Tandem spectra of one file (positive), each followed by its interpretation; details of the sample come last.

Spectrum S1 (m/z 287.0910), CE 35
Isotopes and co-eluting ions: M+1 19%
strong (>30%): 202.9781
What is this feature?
Tentative composition C16H15O5+. This scan alone may not settle the call. Much of the strong signal is not assigned to this ion. Retention 4536 s.

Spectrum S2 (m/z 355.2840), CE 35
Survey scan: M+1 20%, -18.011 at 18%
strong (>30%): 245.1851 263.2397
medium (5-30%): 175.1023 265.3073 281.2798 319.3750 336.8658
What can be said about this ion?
Tentative composition C21H39O4+. Much of the strong signal is not assigned to this ion. Retention 4552 s.

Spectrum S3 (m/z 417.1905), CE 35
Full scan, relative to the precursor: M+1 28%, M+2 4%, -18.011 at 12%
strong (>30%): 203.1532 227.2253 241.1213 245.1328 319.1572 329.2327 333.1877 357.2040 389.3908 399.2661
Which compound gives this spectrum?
Unassigned. Retention 4563 s.

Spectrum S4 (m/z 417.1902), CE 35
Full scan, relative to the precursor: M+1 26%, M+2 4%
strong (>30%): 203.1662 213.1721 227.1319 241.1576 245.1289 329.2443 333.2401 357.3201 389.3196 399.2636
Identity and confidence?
Neutral losses: C6H8O6 to 241.1576. Retention 4593 s.

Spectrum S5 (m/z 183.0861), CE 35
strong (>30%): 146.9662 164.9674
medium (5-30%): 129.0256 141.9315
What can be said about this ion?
Tentative composition C6H15O6+. Much of the strong signal is not assigned to this ion. Retention 4629 s.

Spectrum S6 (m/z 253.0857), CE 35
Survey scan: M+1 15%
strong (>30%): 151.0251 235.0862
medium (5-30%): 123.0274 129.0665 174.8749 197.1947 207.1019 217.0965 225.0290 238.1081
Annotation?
Tentative composition C16H13O3+. This scan alone may not settle the call. Much of the strong signal is not assigned to this ion. Retention 4634 s.

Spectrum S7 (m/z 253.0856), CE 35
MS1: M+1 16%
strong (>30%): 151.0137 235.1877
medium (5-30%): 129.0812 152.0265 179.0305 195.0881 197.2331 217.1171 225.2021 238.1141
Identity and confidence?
Tentative composition C16H13O3+. This scan alone may not settle the call. Much of the strong signal is not assigned to this ion. Retention 4640 s.

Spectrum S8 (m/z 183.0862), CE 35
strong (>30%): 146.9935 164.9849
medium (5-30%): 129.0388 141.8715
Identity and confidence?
Tentative composition C6H15O6+. This scan alone may not settle the call. Much of the strong signal is not assigned to this ion. Retention 4655 s.

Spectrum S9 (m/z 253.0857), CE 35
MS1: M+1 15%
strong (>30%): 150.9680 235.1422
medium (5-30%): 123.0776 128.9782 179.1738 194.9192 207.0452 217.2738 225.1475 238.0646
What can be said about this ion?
Tentative composition C16H13O3+. This scan alone may not settle the call. Much of the strong signal is not assigned to this ion. Retention 4661 s.

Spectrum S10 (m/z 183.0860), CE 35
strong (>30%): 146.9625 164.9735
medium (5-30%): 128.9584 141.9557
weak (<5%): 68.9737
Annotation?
Tentative composition C6H15O6+. This scan alone may not settle the call. Much of the strong signal is not assigned to this ion. Retention 4662 s.

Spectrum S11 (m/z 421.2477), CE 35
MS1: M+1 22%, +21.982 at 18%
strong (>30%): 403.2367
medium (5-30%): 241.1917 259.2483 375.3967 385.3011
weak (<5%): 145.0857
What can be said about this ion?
Neutral losses: H2O to 403.2367. Ranked ion formulas (unconfirmed): C18H37N4O5S+ 0.08. Retention 4666 s.

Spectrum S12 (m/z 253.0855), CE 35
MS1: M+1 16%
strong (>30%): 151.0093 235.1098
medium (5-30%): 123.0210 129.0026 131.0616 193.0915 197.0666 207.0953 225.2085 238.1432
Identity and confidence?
Tentative composition C16H13O3+. This scan alone may not settle the call. Much of the strong signal is not assigned to this ion. Retention 4670 s.

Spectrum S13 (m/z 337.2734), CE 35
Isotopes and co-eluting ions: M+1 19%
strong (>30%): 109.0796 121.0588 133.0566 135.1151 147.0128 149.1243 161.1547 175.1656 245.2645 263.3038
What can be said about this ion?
Tentative composition C21H37O3+. Much of the strong signal is not assigned to this ion. Retention 4689 s.

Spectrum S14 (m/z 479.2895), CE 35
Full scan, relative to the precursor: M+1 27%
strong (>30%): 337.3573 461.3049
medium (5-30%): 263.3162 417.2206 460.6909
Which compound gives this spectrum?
Tentative composition C29H39N2O4+. This scan alone may not settle the call. Much of the strong signal is not assigned to this ion. Retention 4767 s.

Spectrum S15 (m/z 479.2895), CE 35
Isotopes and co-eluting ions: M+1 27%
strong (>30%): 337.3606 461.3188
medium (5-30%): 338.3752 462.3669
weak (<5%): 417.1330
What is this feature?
Tentative composition C29H39N2O4+. This scan alone may not settle the call. Much of the strong signal is not assigned to this ion. Retention 4768 s.

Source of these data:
Listed for the study as a whole: Petroselinum crispum, blank sample
MS platform: LTQ-FT (Thermo Fisher Scientific)
Sample metadata: tissue: root; cultivar: Paramount; treatment: cultivation shelf grown, 15N labeled
Title: LC-MS analysis of parsley
